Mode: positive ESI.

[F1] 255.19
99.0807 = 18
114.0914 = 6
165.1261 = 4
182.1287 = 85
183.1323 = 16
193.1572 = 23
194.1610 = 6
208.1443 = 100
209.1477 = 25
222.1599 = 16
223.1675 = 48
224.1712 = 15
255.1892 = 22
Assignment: No annotation. tR 137 s.

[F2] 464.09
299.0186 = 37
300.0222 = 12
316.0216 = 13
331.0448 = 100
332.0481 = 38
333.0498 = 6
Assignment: Tentatively COc1c(O)cc2c(=O)oc3c(OC)c(OC4OCC(O)C(O)C4O)cc4c(=O)oc1c2c34 or a related isomer (C21H18O12, [M+H]+). What was isolated is the M+1 isotope of that ion. Confidence 0.51. tR 139 s.

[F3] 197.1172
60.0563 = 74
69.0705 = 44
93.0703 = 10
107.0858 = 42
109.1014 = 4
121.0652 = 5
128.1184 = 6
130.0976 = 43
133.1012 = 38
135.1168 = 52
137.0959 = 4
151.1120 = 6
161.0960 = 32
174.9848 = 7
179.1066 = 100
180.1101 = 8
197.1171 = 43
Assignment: Small ions: 151.1120 C10H15O+, 133.1012 C10H13+, 130.0976 C5H12N3O+, 128.1184 C6H14N3+, 107.0858 C8H11+, 93.0703 C7H9+, 69.0705 C5H9+. tR 138 s.

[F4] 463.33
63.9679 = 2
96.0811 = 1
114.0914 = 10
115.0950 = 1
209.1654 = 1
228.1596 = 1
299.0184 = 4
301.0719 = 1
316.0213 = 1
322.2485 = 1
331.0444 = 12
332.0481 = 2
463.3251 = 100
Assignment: Small ions: 114.0914 C6H12NO+, 96.0811 C6H10N+. tR 142 s.

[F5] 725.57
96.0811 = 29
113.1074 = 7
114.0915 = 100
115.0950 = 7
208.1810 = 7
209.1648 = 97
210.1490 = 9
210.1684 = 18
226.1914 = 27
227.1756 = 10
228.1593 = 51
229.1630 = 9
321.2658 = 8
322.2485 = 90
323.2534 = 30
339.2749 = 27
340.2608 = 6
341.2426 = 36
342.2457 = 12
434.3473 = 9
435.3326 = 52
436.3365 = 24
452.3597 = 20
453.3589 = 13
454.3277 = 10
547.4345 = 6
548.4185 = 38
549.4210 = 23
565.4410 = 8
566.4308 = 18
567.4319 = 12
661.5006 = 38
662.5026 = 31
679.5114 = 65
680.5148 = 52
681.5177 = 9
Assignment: Small ions: 114.0915 C6H12NO+, 113.1074 C6H13N2+, 96.0811 C6H10N+. tR 137 s.

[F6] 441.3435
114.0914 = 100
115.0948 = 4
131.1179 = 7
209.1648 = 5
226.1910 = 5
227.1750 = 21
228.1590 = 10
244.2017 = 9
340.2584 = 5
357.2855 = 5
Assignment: Small ions: 131.1179 C6H15N2O+, 114.0914 C6H12NO+. tR 142 s.

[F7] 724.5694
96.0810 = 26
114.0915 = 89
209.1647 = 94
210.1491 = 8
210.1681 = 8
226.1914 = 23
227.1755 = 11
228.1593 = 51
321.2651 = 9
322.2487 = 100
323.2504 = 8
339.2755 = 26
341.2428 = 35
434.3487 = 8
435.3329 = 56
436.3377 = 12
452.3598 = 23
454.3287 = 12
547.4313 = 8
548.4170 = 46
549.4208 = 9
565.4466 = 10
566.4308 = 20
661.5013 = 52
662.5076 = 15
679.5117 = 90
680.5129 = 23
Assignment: Small ions: 114.0915 C6H12NO+, 96.0810 C6H10N+. tR 137 s.

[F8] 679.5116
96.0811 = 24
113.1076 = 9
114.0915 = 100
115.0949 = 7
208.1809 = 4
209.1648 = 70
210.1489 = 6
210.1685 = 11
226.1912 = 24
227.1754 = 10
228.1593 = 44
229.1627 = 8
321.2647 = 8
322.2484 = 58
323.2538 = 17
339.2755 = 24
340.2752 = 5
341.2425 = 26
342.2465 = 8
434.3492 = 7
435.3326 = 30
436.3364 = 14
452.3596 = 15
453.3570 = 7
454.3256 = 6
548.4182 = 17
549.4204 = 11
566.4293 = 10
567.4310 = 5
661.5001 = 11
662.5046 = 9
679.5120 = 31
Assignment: Small ions: 114.0915 C6H12NO+, 113.1076 C6H13N2+, 96.0811 C6H10N+. tR 137 s.

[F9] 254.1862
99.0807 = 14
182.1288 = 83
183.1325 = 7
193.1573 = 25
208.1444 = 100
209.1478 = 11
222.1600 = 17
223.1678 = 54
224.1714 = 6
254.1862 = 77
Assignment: Small ions: 99.0807 C6H11O+. tR 136 s.

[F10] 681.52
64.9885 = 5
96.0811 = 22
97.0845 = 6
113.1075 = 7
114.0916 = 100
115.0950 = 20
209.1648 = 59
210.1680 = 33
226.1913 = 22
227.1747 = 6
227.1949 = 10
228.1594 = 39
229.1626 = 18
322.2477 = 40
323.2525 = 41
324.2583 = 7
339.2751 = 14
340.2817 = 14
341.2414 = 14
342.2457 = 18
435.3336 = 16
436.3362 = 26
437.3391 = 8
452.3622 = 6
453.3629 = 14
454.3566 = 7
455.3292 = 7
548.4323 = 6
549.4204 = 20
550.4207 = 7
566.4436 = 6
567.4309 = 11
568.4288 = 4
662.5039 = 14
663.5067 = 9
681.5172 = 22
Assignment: Small ions: 114.0916 C6H12NO+, 113.1075 C6H13N2+, 96.0811 C6H10N+. tR 138 s.

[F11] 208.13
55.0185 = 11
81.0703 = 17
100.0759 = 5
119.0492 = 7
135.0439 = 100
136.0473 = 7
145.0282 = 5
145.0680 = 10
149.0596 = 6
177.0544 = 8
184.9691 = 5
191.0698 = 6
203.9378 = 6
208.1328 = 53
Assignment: Small ions: 81.0703 C6H9+, 55.0185 C3H3O+. tR 142 s.

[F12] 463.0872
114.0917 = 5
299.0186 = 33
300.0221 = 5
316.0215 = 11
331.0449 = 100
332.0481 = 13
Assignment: Unassigned. tR 138 s.

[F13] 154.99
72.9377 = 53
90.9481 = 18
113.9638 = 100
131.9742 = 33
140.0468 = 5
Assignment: Reads as inorganic or metal-containing ion. Confidence 0.80. tR 141 s.

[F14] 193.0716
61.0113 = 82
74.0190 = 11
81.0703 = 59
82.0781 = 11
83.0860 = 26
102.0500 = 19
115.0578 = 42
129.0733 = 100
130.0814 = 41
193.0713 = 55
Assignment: Unknown. tR 140 s.

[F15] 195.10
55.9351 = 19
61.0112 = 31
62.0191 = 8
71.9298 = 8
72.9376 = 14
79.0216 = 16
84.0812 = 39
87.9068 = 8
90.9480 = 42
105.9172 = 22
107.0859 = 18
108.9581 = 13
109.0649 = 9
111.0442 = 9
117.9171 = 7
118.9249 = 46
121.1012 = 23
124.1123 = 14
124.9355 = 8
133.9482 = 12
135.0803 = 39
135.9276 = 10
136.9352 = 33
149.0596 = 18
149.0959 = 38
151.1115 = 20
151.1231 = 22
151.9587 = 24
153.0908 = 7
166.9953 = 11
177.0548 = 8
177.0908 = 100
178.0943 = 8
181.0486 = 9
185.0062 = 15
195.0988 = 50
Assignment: Small ions: 111.0442 C6H7O2+, 109.0649 C7H9O+, 107.0859 C8H11+, 84.0812 C5H10N+. Commonly read as 84.0812 (lysine or pipecolate immonium), though other structures fit. tR 142 s.

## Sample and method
Organism or sample type: Euphorbiaceae
MS platform: Q-Exactive Plus
Preparation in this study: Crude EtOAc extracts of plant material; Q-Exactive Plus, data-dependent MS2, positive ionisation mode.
Material: plant crude extract
Method: Q-Exactive Plus, ddMS2, positive mode
Extract: ethyl acetate
Setting: New Caledonia
Study: New Caledonian Euphorbiaceae part1
